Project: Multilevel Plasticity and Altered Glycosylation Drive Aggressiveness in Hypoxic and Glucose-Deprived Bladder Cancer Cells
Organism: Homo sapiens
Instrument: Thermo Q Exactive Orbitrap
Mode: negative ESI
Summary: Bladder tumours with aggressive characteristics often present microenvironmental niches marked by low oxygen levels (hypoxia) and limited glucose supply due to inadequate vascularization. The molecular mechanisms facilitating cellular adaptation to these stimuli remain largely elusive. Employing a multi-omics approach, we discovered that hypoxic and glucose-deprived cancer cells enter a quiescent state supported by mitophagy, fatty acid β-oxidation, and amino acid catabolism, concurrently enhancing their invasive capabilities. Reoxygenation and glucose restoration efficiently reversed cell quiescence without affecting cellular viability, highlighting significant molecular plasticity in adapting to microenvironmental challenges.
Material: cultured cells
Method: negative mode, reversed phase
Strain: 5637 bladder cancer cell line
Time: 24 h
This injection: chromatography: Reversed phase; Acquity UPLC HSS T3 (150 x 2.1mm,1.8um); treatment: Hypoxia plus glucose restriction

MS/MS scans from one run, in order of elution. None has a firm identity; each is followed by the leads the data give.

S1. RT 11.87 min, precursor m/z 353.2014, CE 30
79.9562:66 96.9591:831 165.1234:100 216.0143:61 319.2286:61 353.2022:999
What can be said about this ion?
The ion is C16H33O6S-. Another ion of the same compound would help confirm this.

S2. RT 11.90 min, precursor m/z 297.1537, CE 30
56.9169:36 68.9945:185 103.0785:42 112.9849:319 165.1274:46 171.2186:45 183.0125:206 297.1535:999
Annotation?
Best ion formula, uncertain: C16H25O3S-. The call may need more than this one scan.

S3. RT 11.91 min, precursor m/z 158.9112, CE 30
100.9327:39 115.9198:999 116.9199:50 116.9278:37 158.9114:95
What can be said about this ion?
Reads as inorganic or metal-containing ion. The spectrum may be mixed.

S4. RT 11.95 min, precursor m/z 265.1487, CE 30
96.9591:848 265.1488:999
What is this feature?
The ion is C12H25O4S-. A better scan would help confirm this.

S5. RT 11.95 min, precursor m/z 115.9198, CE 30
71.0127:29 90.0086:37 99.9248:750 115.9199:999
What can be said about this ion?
Reads as inorganic or metal-containing ion.

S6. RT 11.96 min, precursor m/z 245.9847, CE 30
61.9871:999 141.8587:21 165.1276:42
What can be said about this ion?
Reads as inorganic or metal-containing ion. A better scan would help confirm this.

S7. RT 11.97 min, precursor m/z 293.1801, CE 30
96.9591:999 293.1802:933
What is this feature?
The ion is C14H29O4S-. A better scan would help confirm this.

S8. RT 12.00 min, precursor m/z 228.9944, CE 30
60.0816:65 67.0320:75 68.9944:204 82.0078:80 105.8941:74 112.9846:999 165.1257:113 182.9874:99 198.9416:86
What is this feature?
The ion is C4H3F6O4-. A better scan would help confirm this.

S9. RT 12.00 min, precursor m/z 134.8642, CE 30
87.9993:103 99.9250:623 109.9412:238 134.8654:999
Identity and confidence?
Reads as inorganic or metal-containing ion. A better scan would help confirm this. The spectrum may be mixed.

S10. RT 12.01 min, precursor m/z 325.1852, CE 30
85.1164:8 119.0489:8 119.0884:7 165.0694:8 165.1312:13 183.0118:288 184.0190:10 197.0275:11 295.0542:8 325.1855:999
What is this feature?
The ion is C18H29O3S-. A better scan would help confirm this.

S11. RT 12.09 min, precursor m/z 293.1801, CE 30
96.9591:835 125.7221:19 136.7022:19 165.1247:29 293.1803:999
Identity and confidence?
The ion is C14H29O4S-. A better scan would help confirm this.

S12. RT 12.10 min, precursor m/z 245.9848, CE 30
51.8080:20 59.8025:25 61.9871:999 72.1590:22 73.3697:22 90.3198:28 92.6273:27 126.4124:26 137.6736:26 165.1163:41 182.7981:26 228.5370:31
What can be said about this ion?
Reads as inorganic or metal-containing ion. A better scan would help confirm this.

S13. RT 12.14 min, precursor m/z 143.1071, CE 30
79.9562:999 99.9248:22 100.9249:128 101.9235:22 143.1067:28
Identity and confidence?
Reads as inorganic or metal-containing ion. The spectrum may be mixed.

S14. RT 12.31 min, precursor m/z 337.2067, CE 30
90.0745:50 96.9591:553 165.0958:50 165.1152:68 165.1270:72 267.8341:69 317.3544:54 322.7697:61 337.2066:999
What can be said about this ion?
The ion is C16H33O5S-. A better scan would help confirm this.

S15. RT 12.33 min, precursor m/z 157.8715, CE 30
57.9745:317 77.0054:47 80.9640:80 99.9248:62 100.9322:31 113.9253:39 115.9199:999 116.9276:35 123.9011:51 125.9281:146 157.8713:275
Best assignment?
Reads as inorganic or metal-containing ion. The spectrum may be mixed.
